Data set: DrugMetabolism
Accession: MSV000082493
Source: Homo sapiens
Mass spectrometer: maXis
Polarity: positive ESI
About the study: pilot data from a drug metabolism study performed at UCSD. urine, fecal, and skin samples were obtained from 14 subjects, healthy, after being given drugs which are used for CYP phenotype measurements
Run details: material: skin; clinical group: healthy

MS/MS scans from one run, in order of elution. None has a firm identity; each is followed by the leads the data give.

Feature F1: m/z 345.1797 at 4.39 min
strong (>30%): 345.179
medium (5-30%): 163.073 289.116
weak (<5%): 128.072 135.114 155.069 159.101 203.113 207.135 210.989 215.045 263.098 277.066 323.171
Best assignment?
Precursor loses C4H8 to 289.116. Ion C19H25N2O4+, likely [M+H]+ of C19H24N2O4; structure open. A better scan would help confirm this.

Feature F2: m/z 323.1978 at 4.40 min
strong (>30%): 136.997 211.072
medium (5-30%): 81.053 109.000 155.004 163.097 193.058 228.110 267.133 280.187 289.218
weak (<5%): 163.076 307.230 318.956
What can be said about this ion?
Precursor loses C4H8 to 267.133. Best ion formula, uncertain: C15H32O5P+. A better scan would help confirm this. Some main peaks are unassigned, so the spectrum may be mixed.

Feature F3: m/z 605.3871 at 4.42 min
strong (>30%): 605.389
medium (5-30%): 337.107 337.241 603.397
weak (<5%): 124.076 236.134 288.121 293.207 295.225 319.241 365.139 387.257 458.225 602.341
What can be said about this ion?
Best ion formula, uncertain: C29H58NaO11+. This ion alone may not settle the call.

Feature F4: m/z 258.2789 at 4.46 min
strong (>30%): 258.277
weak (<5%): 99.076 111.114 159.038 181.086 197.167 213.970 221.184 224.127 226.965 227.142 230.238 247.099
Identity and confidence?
Best ion formula, uncertain: C16H36NO+. A better scan would help confirm this.

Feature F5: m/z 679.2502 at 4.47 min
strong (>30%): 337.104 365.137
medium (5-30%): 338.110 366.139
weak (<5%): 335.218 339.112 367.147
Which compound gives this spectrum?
Candidate ion formulas, none certain: C40H39O10+ (score 0.13, explains 90%).

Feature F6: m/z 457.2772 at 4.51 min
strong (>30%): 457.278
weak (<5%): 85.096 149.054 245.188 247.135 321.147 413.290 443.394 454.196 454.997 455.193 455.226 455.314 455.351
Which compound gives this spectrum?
Best ion formula, uncertain: C22H42NaO8+. This ion alone may not settle the call.

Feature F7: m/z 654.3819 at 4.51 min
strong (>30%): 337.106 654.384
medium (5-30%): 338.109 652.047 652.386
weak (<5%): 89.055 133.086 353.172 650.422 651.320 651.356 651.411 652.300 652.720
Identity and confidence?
Candidate ion formulas, none certain: C34H56NO11+ (score 0.14, explains 59%).

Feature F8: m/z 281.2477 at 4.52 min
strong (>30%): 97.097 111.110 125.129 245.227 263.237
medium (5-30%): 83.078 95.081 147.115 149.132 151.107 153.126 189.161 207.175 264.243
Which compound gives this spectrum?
Precursor loses H2O to 263.237, 2 H2O to 245.227. Small ions: 149.132 C11H17+.

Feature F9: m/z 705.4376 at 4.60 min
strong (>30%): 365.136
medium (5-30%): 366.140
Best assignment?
Candidate ion formulas, none certain: C43H61O8+ (score 0.15, explains 84%).

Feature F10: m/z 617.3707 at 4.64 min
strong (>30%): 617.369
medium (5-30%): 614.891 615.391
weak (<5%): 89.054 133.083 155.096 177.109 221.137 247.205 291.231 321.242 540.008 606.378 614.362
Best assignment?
Best ion formula, uncertain: C28H57O14+. A better scan would help confirm this.

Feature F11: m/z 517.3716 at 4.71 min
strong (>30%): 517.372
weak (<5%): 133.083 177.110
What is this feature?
Best ion formula, uncertain: C26H54NaO8+. A better scan would help confirm this.

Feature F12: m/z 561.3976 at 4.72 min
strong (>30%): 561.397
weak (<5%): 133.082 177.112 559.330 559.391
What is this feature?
Best ion formula, uncertain: C28H58NaO9+. A better scan would help confirm this.

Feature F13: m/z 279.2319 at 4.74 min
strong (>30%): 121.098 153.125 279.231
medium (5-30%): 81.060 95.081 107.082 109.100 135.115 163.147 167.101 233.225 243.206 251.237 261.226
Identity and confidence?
Precursor loses CO to 251.237, CH2O2 to 233.225. Composition C18H31O2+; not identified further. A better scan would help confirm this.

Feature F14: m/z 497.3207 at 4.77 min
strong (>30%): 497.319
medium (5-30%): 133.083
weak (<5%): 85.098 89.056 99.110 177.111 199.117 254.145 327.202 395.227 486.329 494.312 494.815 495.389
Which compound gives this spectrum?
Unassigned.

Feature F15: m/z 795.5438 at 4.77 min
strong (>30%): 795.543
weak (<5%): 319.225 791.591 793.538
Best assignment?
Best ion formula, uncertain: C39H80NaO14+. This ion alone may not settle the call.

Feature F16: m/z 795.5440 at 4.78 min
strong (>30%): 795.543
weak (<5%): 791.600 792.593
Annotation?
Best ion formula, uncertain: C39H80NaO14+. This ion alone may not settle the call.

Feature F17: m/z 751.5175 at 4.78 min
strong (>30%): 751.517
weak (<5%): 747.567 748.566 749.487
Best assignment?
Composition C37H76NaO13+; not identified further. This ion alone may not settle the call.

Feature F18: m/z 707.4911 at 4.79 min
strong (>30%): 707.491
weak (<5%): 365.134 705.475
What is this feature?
Composition C35H72NaO12+; not identified further. This ion alone may not settle the call.

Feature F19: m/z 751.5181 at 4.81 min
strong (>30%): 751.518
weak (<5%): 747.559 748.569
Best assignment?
Composition C37H76NaO13+; not identified further. This ion alone may not settle the call.

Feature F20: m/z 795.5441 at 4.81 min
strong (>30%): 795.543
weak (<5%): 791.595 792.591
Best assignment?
Best ion formula, uncertain: C39H80NaO14+. This ion alone may not settle the call.

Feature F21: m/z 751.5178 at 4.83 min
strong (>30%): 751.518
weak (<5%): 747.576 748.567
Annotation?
Composition C37H76NaO13+; not identified further. This ion alone may not settle the call.

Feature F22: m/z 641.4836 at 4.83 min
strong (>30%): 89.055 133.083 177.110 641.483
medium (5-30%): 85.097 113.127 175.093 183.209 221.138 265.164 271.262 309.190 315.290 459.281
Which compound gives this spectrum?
Composition C33H69O11+; not identified further.

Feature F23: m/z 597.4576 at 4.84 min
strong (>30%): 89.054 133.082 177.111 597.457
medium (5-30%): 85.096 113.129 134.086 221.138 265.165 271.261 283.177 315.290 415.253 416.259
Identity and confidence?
Ion C31H65O10+, likely [M+H]+ of C31H64O10; structure open.

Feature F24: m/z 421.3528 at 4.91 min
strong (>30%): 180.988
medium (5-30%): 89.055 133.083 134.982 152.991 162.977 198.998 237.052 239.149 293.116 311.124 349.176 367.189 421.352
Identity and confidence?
Composition C23H49O6+; not identified further. A better scan would help confirm this. Some main peaks are unassigned, so the spectrum may be mixed.

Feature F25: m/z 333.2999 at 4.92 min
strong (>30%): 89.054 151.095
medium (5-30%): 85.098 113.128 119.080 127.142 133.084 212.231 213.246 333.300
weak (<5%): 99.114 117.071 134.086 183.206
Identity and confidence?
Best ion formula, uncertain: C19H41O4+. A better scan would help confirm this.

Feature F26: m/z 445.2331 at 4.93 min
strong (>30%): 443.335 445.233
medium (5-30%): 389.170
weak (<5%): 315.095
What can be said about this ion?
Best ion formula, uncertain: C20H39NaO7P+. Some main peaks are unassigned, so the spectrum may be mixed.

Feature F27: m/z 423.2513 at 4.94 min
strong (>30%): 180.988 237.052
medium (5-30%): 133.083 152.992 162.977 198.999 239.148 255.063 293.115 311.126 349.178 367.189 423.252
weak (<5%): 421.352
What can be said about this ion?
Precursor loses C4H8 to 367.189. [M+H]+ of C20H39O7P, probably dibutyl 2-dibutoxyphosphorylbutanedioate, CCCCOC(=O)CC(C(=O)OCCCC)P(=O)(OCCCC)OCCCC.
Chance of each structure for C20H39O7P [M+H]+: dibutyl 2-dibutoxyphosphorylbutanedioate, CCCCOC(=O)CC(C(=O)OCCCC)P(=O)(OCCCC)OCCCC (0.76) | other (0.24)

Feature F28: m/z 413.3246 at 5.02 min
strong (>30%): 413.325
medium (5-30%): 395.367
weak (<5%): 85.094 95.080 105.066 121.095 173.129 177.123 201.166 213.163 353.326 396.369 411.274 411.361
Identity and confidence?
Best ion formula, uncertain: C22H46NaO5+. This ion alone may not settle the call.

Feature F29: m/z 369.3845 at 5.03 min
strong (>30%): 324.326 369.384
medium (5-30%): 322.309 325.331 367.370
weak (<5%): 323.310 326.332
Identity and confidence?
Precursor loses C2H7N to 324.326. [M+H]+ of C23H48N2O; a weak lead is Stearamidopropyl dimethylamine, CCCCCCCCCCCCCCCCCC(=O)NCCCN(C)C or something close to it.
Chance of each structure for C23H48N2O [M+H]+: Stearamidopropyl dimethylamine, CCCCCCCCCCCCCCCCCC(=O)NCCCN(C)C (0.68) | other (0.32)
